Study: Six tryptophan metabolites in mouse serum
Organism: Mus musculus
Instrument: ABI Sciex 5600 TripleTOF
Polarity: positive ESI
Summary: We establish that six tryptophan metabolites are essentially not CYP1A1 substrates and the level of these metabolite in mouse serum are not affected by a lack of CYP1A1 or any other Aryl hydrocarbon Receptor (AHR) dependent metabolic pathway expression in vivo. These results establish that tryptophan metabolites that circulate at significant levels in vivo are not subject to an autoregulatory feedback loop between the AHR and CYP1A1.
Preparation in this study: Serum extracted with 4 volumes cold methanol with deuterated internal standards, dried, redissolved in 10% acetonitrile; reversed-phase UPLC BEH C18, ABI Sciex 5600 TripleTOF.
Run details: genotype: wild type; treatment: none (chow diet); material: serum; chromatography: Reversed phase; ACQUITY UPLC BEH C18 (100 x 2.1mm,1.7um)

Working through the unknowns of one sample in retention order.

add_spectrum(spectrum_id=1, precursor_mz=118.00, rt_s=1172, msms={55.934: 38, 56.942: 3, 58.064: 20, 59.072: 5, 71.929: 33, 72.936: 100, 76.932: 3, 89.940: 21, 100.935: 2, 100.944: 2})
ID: Likely inorganic or metal-containing ion.

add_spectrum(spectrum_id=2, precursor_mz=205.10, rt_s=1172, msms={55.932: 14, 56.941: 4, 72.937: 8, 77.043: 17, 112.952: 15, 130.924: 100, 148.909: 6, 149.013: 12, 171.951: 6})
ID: Likely inorganic or metal-containing ion.

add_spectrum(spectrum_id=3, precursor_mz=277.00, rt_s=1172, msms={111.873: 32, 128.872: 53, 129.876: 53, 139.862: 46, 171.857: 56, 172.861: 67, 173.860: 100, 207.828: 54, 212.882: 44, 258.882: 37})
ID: Likely inorganic or metal-containing ion. A better scan would help confirm this.

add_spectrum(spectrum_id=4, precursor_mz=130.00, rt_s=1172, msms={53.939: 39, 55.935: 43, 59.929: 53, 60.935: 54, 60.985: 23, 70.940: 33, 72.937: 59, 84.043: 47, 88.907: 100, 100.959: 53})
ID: Likely inorganic or metal-containing ion.

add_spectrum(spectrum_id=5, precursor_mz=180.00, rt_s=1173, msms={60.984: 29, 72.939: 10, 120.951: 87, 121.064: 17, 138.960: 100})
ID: Likely inorganic or metal-containing ion. A better scan would help confirm this.

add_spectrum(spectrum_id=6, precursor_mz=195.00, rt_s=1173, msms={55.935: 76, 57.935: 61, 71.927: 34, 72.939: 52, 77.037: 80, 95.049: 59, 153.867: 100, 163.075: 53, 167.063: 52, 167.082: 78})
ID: Likely inorganic or metal-containing ion. A better scan would help confirm this.

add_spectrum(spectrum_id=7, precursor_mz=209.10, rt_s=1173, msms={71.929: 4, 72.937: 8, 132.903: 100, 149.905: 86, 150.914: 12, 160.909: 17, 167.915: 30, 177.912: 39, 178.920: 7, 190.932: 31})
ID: Likely inorganic or metal-containing ion.

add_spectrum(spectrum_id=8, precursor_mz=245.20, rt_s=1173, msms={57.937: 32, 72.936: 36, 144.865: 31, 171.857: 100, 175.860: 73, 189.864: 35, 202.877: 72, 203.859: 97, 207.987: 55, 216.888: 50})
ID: Likely inorganic or metal-containing ion. A better scan would help confirm this.

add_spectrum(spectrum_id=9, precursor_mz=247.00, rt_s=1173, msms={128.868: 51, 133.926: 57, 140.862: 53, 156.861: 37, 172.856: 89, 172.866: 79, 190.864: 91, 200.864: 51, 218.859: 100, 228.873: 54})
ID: Likely inorganic or metal-containing ion. A better scan would help confirm this.

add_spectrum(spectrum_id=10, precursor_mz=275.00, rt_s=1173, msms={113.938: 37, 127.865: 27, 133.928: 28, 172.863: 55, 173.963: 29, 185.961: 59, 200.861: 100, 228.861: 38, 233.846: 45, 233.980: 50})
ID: Likely inorganic or metal-containing ion. A better scan would help confirm this.

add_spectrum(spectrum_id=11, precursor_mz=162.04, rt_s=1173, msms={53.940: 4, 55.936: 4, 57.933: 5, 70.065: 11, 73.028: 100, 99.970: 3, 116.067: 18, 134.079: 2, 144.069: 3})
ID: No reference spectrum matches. Formula: undetermined. Fragments with one fitting formula: 73.028 C3H5O2+.

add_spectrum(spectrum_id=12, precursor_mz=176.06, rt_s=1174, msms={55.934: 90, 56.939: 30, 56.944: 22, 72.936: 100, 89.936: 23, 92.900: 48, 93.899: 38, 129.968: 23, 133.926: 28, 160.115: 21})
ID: Likely inorganic or metal-containing ion.

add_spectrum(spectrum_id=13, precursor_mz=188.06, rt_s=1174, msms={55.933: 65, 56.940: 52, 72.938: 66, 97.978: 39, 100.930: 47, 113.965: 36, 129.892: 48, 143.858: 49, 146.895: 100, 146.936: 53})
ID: Likely inorganic or metal-containing ion.

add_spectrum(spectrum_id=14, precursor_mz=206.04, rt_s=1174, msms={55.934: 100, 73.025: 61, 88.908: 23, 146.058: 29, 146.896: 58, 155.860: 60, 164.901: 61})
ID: Likely inorganic or metal-containing ion.

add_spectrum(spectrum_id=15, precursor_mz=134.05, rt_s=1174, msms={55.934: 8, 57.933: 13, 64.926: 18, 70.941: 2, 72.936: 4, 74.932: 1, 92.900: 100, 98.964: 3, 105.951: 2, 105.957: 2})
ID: Likely inorganic or metal-containing ion.

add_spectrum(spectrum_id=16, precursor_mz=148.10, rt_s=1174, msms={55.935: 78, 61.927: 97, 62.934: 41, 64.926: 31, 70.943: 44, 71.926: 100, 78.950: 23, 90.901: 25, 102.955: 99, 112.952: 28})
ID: Likely inorganic or metal-containing ion.

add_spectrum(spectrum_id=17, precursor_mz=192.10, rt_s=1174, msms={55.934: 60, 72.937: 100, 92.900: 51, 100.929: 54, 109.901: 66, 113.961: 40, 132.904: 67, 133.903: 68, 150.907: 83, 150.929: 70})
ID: Likely inorganic or metal-containing ion. A better scan would help confirm this.

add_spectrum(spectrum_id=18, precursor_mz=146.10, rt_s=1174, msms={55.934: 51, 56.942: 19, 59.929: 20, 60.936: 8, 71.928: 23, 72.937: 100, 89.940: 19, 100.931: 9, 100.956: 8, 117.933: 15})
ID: Likely inorganic or metal-containing ion.

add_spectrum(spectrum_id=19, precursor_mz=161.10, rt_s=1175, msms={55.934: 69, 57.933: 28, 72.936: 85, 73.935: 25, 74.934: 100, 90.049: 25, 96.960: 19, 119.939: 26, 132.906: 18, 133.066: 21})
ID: Likely inorganic or metal-containing ion.

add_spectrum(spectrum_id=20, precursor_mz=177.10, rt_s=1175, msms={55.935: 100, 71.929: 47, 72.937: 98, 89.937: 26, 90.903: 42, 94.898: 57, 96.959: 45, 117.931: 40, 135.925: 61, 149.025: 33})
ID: Likely inorganic or metal-containing ion. A better scan would help confirm this.

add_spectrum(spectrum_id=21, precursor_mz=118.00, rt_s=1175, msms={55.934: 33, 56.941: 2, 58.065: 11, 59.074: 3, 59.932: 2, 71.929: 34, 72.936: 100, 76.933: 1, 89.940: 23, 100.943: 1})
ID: Likely inorganic or metal-containing ion.

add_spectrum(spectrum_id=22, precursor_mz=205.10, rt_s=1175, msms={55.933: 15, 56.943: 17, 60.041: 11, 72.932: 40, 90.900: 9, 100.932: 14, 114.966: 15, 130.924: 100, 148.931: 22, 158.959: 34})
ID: Likely inorganic or metal-containing ion.

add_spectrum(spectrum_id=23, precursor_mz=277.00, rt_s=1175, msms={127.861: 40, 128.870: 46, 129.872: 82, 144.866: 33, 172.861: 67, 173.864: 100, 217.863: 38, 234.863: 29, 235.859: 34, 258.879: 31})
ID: Likely inorganic or metal-containing ion. A better scan would help confirm this.

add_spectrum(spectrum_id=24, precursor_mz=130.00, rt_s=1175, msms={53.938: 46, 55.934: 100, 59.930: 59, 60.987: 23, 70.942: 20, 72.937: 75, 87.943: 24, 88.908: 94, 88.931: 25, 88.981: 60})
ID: Likely inorganic or metal-containing ion.

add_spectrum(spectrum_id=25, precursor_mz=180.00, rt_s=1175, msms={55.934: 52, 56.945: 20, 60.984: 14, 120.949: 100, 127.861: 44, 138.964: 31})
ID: Likely inorganic or metal-containing ion. A better scan would help confirm this.

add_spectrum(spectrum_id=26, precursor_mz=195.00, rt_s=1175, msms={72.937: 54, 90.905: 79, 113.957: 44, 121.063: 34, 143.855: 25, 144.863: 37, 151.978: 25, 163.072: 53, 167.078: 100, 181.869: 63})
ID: Likely inorganic or metal-containing ion. A better scan would help confirm this.

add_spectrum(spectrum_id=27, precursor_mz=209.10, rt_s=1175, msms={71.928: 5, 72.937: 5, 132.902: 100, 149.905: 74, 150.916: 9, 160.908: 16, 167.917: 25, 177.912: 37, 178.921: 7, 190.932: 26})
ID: Likely inorganic or metal-containing ion.

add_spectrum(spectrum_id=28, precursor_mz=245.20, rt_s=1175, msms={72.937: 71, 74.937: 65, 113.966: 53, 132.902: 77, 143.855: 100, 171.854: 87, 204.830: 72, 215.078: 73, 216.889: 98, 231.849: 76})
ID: Likely inorganic or metal-containing ion. A better scan would help confirm this.

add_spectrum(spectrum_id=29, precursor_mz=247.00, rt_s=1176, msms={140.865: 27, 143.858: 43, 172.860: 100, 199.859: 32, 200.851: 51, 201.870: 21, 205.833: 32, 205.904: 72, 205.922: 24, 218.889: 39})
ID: Likely inorganic or metal-containing ion. A better scan would help confirm this.

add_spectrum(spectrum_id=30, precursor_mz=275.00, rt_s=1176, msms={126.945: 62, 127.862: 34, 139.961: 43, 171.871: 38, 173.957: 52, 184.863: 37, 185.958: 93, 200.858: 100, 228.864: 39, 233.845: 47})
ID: Likely inorganic or metal-containing ion. A better scan would help confirm this.

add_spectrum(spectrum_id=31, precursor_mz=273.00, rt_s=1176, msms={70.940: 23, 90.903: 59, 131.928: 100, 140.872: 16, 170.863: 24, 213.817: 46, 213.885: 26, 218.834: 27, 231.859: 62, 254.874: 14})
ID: Likely inorganic or metal-containing ion. A better scan would help confirm this.

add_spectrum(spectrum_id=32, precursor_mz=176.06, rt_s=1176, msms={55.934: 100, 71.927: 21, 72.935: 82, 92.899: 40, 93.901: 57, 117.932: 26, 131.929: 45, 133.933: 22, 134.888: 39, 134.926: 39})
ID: Likely inorganic or metal-containing ion.

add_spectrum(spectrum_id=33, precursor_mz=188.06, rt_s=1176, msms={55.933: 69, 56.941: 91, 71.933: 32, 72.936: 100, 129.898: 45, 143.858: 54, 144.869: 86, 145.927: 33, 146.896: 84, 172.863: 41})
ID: Likely inorganic or metal-containing ion. A better scan would help confirm this.

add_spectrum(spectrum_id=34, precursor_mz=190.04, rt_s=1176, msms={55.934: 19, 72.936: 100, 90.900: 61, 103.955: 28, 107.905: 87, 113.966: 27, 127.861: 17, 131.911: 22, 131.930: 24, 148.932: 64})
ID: Likely inorganic or metal-containing ion.
